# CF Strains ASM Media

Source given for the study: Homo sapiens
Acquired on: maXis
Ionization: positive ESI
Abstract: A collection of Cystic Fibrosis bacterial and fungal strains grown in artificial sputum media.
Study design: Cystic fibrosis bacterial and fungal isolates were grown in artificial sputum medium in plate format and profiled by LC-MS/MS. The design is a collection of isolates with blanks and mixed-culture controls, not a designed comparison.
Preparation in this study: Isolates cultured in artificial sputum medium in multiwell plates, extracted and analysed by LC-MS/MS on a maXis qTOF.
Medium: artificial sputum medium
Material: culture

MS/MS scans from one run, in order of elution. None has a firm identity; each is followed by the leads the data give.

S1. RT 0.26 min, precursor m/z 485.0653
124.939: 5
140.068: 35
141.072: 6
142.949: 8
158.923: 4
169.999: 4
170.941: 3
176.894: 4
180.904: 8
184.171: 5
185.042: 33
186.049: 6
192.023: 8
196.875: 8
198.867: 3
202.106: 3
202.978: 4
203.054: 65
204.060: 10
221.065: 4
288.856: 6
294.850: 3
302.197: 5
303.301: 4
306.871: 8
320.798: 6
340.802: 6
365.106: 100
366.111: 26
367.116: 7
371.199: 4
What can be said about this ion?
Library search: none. Formula candidates: C17H22N2NaO9S2+ (72% of fragment height).

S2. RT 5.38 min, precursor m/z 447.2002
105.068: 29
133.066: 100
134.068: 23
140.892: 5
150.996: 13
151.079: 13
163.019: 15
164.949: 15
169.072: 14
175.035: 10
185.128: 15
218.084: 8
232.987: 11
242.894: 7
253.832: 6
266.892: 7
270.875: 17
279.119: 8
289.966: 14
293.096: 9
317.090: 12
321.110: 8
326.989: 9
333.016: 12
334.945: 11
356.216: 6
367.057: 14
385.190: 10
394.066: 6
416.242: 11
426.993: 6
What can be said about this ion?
Ion formula probably C24H31O8+. Some main peaks are unassigned, so the spectrum may be mixed.

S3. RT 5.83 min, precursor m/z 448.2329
77.036: 13
81.030: 12
83.048: 14 C5H7O+
105.071: 11 C8H9+
107.081: 12
111.044: 16 C6H7O2+
114.092: 11
115.045: 14
124.121: 10
124.937: 14
129.059: 12
133.064: 100 C9H9O+
134.974: 13
149.026: 10
151.074: 10 C9H11O2+
157.047: 12
161.141: 11
191.005: 11
237.184: 10 C15H25O2+
252.877: 12
255.085: 11 C12H15O6+
265.187: 14
269.102: 10 C13H17O6+
279.138: 10
286.123: 12
288.124: 11 C16H18NO4+
297.124: 11
300.148: 15
312.958: 11
314.987: 12
318.951: 12
326.195: 13 C17H28NO5+
345.785: 15
356.899: 11
377.130: 10
433.334: 12
Which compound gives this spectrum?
Ion formula probably C24H34NO7+. (p = 0.57)

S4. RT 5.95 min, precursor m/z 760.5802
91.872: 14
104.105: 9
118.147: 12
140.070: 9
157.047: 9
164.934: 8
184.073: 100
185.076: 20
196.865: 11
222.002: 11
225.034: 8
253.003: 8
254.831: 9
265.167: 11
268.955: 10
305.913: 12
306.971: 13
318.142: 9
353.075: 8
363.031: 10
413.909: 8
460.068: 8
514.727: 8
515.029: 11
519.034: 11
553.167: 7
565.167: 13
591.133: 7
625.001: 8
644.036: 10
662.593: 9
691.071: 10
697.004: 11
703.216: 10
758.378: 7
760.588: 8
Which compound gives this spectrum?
A weak lead: PC 34:1, C42H82NO8P, [M+H]+. Some main peaks are unassigned, so the spectrum may be mixed.

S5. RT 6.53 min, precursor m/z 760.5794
75.906: 13
86.095: 12 C5H12N+
99.906: 14
123.118: 10 C9H15+
146.978: 9
166.915: 9
167.833: 12
184.010: 11
184.074: 100 C5H15NO4P+
184.124: 9
185.076: 16
197.186: 10
215.132: 13
246.944: 14
290.159: 11
336.806: 9
354.979: 9
371.163: 15
372.167: 9
379.144: 7
388.980: 7
500.117: 8
503.818: 7
504.349: 13 C26H51NO6P+
593.063: 10
611.292: 8
615.244: 9
631.973: 9
636.960: 10
661.181: 9
665.082: 9
691.050: 11
703.042: 10
746.377: 10
758.590: 8
760.583: 9 C42H83NO8P+ precursor
What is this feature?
A weak lead: PC 34:1, C42H82NO8P, [M+H]+. A better scan would help confirm this. (p = 0.67)

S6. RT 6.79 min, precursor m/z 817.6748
86.097: 16 C5H12N+
125.031: 10
127.942: 9
175.132: 9 C9H19O3+
184.072: 100 C5H15NO4P+
185.076: 19
246.956: 12
275.274: 9 C20H35+
294.929: 10
299.277: 9
324.850: 10
353.931: 8
357.143: 8
384.726: 11
387.809: 10
399.189: 8
410.991: 8
480.160: 7
492.738: 8
547.310: 12
547.465: 8
578.878: 8
594.061: 10
612.979: 10
634.624: 8 C45H80N+
643.201: 11
645.002: 8
659.960: 8
671.021: 9
675.540: 9 C37H76N2O6P+
678.571: 14
682.044: 12
692.786: 7
703.579: 8
760.969: 8
762.527: 12
What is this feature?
A weak lead: PC O-38:2, C46H90NO7P, [M+NH4]+. A better scan would help confirm this. (p = 0.69)

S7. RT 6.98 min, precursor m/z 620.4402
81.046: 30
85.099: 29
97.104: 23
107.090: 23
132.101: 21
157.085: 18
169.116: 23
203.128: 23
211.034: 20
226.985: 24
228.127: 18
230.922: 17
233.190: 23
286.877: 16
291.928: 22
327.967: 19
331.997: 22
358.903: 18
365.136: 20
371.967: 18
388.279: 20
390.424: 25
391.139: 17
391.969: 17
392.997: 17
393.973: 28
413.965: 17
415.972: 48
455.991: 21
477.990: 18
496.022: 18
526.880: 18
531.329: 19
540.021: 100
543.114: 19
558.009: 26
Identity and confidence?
Ion formula probably C32H62NO10+. A better scan would help confirm this. Some main peaks are unassigned, so the spectrum may be mixed.

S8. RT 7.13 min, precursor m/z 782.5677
86.094: 12
102.093: 7
115.058: 12
117.846: 11
146.983: 26 C4H4O4P+
164.939: 15
183.148: 8
184.075: 100
184.104: 9
185.074: 8
185.114: 10
186.032: 6 C7H9NO3P+
204.087: 9 C8H14NO5+
247.028: 9
273.216: 8
278.960: 6
365.131: 9
399.753: 6
417.240: 8
467.254: 12 C25H40O6P+
471.842: 7
550.496: 8
580.553: 9
599.517: 7
600.517: 10
625.284: 7
639.556: 6
671.619: 8
721.017: 7
722.149: 7
723.505: 14
725.524: 7
731.302: 8
779.510: 9
780.552: 12
782.566: 14 C44H81NO8P+ precursor
Best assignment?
Likely the lipid PC 36:4 (C44H80NO8P, [M+H]+). (p = 0.83)

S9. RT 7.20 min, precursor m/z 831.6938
93.866: 7
125.002: 10
184.073: 100 C5H15NO4P+
196.865: 6
222.901: 9
242.971: 7
283.032: 6
301.289: 9 C22H37+
349.008: 8
364.939: 7
366.208: 6
367.000: 7
424.237: 6
445.874: 6
470.237: 6
474.973: 6
483.074: 6
539.027: 6
549.410: 7
553.985: 6
554.758: 6
600.532: 6
605.594: 8
609.008: 7
614.609: 10 C38H80NO4+
630.684: 6
632.626: 10
648.622: 6
678.327: 6
689.608: 9
690.639: 6 C44H84NO4+
690.971: 6
775.210: 7
802.020: 7
829.075: 7
829.693: 6
Annotation?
Ion formula probably C47H96N2O7P+.

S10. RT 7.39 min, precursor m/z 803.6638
144.060: 9
174.045: 7
184.072: 100 C5H15NO4P+
186.076: 10
198.979: 9 C7H4O5P+
204.081: 9 C15H10N+
218.989: 7
237.116: 6
256.812: 8
274.084: 7
301.130: 6
355.061: 8
410.978: 7
462.193: 8
476.651: 8
513.217: 8
538.491: 7
546.998: 7
558.523: 10
593.557: 6
597.491: 6
601.521: 7
603.536: 6
605.550: 6
625.016: 6
629.980: 7
639.767: 7
659.587: 10
660.026: 6
660.583: 12
661.608: 13
723.790: 8
747.479: 10
759.253: 7
798.213: 8
799.461: 6
What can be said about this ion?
Ion formula probably C45H92N2O7P+.

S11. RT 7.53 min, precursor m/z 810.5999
47.029: 8
86.099: 9
135.002: 7
146.985: 7 C4H4O4P+
176.033: 8
184.075: 100
185.075: 16
186.076: 13 C8H12NO4+
200.181: 9
207.996: 7
239.248: 7
277.210: 7
326.845: 7
327.219: 7 C18H31O5+
370.898: 6
465.790: 7
471.229: 6
478.323: 8
502.341: 8
503.264: 7
551.501: 7 C35H67O4+
604.557: 8
605.538: 6
607.013: 8
625.510: 10
626.532: 7
627.548: 8
694.502: 10
712.635: 7
724.143: 7
725.090: 10
749.519: 21
751.038: 7
780.310: 9
808.574: 7
810.598: 9 C46H85NO8P+ precursor
Annotation?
Likely the lipid PC 38:4 (C46H84NO8P, [M+H]+). (p = 0.82)

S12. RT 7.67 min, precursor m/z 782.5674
125.002: 7
146.983: 13 C4H4O4P+
147.007: 13
153.161: 7
156.935: 5
159.877: 5
184.074: 100 C5H15NO4P+
184.106: 7
204.083: 7
212.101: 4
239.252: 5
274.875: 5
290.983: 5
336.850: 5
350.305: 4 C22H40NO2+
351.001: 6
351.311: 5
365.144: 7
398.918: 5
411.228: 5
415.910: 5
465.259: 5 C22H42O8P+
497.054: 4
518.826: 5
549.479: 5
575.487: 4
577.521: 5 C37H69O4+
598.492: 7 C35H69NO4P+
599.487: 5
601.502: 7
629.093: 5
722.536: 8
723.480: 6
726.547: 5 C41H77NO7P+
779.549: 5
782.567: 17 C44H81NO8P+ precursor
What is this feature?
Likely the lipid PC 36:4 (C44H80NO8P, [M+H]+). (p = 0.90)

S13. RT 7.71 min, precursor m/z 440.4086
84.086: 12
85.064: 11 C5H9O+
102.089: 26
114.992: 8
123.115: 12
124.123: 13
128.107: 12 C7H14NO+
132.995: 7
140.070: 9 C7H10NO2+
145.063: 11
184.169: 11 C11H22NO+
200.072: 12
227.866: 5
233.078: 12
241.128: 8
254.130: 7
257.140: 6
257.972: 9
271.193: 8
283.262: 76 C18H35O2+
284.262: 11
293.136: 9
300.282: 21
301.292: 19
308.177: 9
318.057: 8
336.879: 9
340.320: 100 C21H42NO2+
341.319: 8 C25H41+
341.359: 10
342.370: 12
357.094: 10
380.185: 10
438.509: 12
440.404: 14
Identity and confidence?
Ion formula probably C27H54NO3+. A better scan would help confirm this. (p = 0.79)

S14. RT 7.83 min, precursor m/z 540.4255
91.053: 4
101.019: 3
102.090: 16 C5H12NO+
103.095: 9
114.088: 4
123.117: 12 C9H15+
124.121: 5
134.887: 4
155.011: 5
166.161: 4
206.997: 4
213.011: 4
229.122: 4
258.052: 4
265.320: 4
283.263: 33 C18H35O2+
284.267: 8
298.281: 4
321.249: 4
331.179: 4
336.325: 4
337.781: 5
338.849: 3
340.321: 100 C21H42NO2+
341.327: 12
341.370: 8
343.331: 5
366.339: 4 C23H44NO2+
367.327: 5
368.347: 3
372.178: 4
439.042: 4
485.112: 4
520.988: 4
538.572: 3
540.424: 15 C31H58NO6+ precursor
Identity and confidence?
Ion C31H58NO6+, likely [M+H]+ of C31H57NO6; structure open. Class: Fatty Acyls. (p = 0.76).
Ranked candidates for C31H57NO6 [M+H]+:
CCCCCCCCCCCCCCCC(=O)OCCN1C(C)(C)CC(OC(=O)CCC(=O)O)CC1(C)C (in silico), p=23%
not listed, p=77%

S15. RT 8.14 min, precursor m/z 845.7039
86.097: 10 C5H12N+
87.042: 9
126.060: 6
151.010: 6
153.086: 7 C4H13N2O4+
164.928: 8
184.073: 100 C5H15NO4P+
184.112: 7 C13H14N+
185.098: 10
198.153: 6
203.126: 6
247.100: 9
270.322: 7
366.140: 8
433.006: 8
462.715: 7
474.024: 6
519.445: 8
537.302: 7
577.749: 7
580.524: 7
581.563: 7 C36H73N2O3+
601.501: 6
613.987: 7
656.639: 7
661.607: 12
667.446: 7
687.917: 8
704.648: 8
724.493: 10
725.486: 8
749.512: 8
789.540: 9
841.523: 7
841.662: 7
845.706: 15 C48H98N2O7P+ precursor
What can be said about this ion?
A weak lead: PC O-40:2, C48H94NO7P, [M+NH4]+. A better scan would help confirm this. (p = 0.66)

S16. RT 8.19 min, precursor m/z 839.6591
139.060: 12
146.980: 18
184.073: 100
185.083: 18
186.072: 12 C6H13NNaO4+
204.084: 30
239.239: 18
256.083: 18
272.225: 13
301.144: 14
308.090: 13
369.029: 13
412.374: 15
421.274: 12
451.863: 12
489.157: 17
577.522: 24
578.520: 21
579.531: 30
591.568: 12
599.490: 18
599.670: 13
644.613: 14
658.582: 12
665.118: 12
666.472: 14
667.622: 16
689.039: 13
723.499: 17
756.550: 13
778.246: 12
779.620: 20
781.572: 12
782.567: 35
782.711: 16
837.717: 13
What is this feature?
Ion formula probably C46H93N2NaO7P+. This ion alone may not settle the call. (p = 0.72)
